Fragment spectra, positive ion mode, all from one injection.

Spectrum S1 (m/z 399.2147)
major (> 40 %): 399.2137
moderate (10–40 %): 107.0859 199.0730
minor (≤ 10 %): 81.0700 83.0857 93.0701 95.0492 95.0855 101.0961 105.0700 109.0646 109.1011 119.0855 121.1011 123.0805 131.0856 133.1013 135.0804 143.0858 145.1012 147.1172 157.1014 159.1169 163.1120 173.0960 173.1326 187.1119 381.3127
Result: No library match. No confident formula. By mass alone: 173.1326 C13H17+, 163.1120 C11H15O+, 159.1169 C12H15+, 147.1172 C11H15+, 143.0858 C11H11+, 135.0804 C9H11O+, 133.1013 C10H13+, 131.0856 C10H11+, 123.0805 C8H11O+, 121.1011 C9H13+, 119.0855 C9H11+, 109.1011 C8H13+, 109.0646 C7H9O+, 107.0859 C8H11+, 105.0700 C8H9+, 101.0961 C6H13O+, 95.0855 C7H11+, 95.0492 C6H7O+, 93.0701 C7H9+, 83.0857 C6H11+, 81.0700 C6H9+. Observed at 10.6 min.

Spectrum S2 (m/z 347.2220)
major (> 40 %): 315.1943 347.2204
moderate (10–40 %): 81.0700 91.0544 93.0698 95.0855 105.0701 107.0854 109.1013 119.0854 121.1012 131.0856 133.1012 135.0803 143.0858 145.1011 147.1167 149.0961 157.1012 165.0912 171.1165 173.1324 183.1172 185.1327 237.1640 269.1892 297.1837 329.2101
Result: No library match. No confident formula. By mass alone: 173.1324 C13H17+, 171.1165 C13H15+, 165.0912 C10H13O2+, 149.0961 C10H13O+, 147.1167 C11H15+, 143.0858 C11H11+, 135.0803 C9H11O+, 133.1012 C10H13+, 131.0856 C10H11+, 121.1012 C9H13+, 119.0854 C9H11+, 109.1013 C8H13+, 107.0854 C8H11+, 105.0701 C8H9+, 95.0855 C7H11+, 93.0698 C7H9+, 91.0544 C7H7+, 81.0700 C6H9+. Commonly read as 91.0544 (benzyl or tropylium), though other structures fit. Observed at 10.6 min.

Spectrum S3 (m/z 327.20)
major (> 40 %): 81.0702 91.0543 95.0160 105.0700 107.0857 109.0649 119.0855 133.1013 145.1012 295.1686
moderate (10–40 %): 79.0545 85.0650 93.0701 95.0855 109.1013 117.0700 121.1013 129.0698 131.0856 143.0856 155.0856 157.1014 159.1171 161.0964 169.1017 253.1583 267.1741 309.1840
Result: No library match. No confident formula. By mass alone: 133.1013 C10H13+, 121.1013 C9H13+, 119.0855 C9H11+, 117.0700 C9H9+, 109.1013 C8H13+, 109.0649 C7H9O+, 107.0857 C8H11+, 105.0700 C8H9+, 95.0855 C7H11+, 93.0701 C7H9+, 91.0543 C7H7+, 85.0650 C5H9O+, 81.0702 C6H9+, 79.0545 C6H7+. Commonly read as 91.0543 (benzyl or tropylium), though other structures fit. Observed at 10.6 min.

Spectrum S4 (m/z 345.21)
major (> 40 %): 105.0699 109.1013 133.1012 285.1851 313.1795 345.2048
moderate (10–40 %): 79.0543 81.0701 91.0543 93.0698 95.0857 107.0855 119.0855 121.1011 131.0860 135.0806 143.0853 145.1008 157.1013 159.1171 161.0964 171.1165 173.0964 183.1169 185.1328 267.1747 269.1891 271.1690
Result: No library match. No confident formula. By mass alone: 171.1165 C13H15+, 159.1171 C12H15+, 143.0853 C11H11+, 135.0806 C9H11O+, 133.1012 C10H13+, 131.0860 C10H11+, 121.1011 C9H13+, 119.0855 C9H11+, 109.1013 C8H13+, 107.0855 C8H11+, 105.0699 C8H9+, 95.0857 C7H11+, 93.0698 C7H9+, 91.0543 C7H7+, 81.0701 C6H9+, 79.0543 C6H7+. Commonly read as 91.0543 (benzyl or tropylium), though other structures fit. Observed at 10.6 min.

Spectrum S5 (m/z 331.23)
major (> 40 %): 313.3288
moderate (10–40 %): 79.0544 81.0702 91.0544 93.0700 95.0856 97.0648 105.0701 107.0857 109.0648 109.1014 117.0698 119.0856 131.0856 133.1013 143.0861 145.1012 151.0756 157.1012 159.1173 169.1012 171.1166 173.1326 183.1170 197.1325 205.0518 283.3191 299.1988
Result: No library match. No confident formula. By mass alone: 131.0856 C10H11+, 119.0856 C9H11+, 117.0698 C9H9+, 109.1014 C8H13+, 109.0648 C7H9O+, 107.0857 C8H11+, 105.0701 C8H9+, 97.0648 C6H9O+, 95.0856 C7H11+, 93.0700 C7H9+, 91.0544 C7H7+, 81.0702 C6H9+, 79.0544 C6H7+. Commonly read as 91.0544 (benzyl or tropylium), though other structures fit. Observed at 10.8 min.

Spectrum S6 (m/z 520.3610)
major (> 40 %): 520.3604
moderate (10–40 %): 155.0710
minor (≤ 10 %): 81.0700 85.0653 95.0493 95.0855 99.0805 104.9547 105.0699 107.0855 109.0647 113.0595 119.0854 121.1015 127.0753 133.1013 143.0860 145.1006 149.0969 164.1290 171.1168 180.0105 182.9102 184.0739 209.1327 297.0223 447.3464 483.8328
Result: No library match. No confident formula. By mass alone: 171.1168 C13H15+, 155.0710 C8H11O3+, 143.0860 C11H11+, 133.1013 C10H13+, 127.0753 C7H11O2+, 121.1015 C9H13+, 119.0854 C9H11+, 113.0595 C6H9O2+, 109.0647 C7H9O+, 107.0855 C8H11+, 105.0699 C8H9+, 99.0805 C6H11O+, 95.0855 C7H11+, 95.0493 C6H7O+, 85.0653 C5H9O+, 81.0700 C6H9+. Observed at 10.8 min.

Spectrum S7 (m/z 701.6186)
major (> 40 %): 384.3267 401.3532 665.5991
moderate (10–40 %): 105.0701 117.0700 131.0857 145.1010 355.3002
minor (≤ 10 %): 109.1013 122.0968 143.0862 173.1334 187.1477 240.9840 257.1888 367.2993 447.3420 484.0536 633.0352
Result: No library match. No confident formula. By mass alone: 131.0857 C10H11+, 117.0700 C9H9+, 105.0701 C8H9+. Observed at 12.1 min.

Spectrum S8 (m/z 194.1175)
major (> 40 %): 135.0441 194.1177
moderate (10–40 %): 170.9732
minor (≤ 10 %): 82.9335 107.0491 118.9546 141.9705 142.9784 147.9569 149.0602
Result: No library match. No confident formula. By mass alone: 107.0491 C7H7O+. Observed at 13.7 min.

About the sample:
Source given for the study: environmental samples
Mass spectrometer: Q Exactive
Study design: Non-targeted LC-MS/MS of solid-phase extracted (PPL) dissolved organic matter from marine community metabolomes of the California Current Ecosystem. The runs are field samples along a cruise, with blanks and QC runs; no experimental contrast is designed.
Material: seawater dissolved organic matter
Extract: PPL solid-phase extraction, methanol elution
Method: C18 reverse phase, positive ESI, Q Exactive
Latitude and longitude as deposited: 34.85 N, 121.44 W
Data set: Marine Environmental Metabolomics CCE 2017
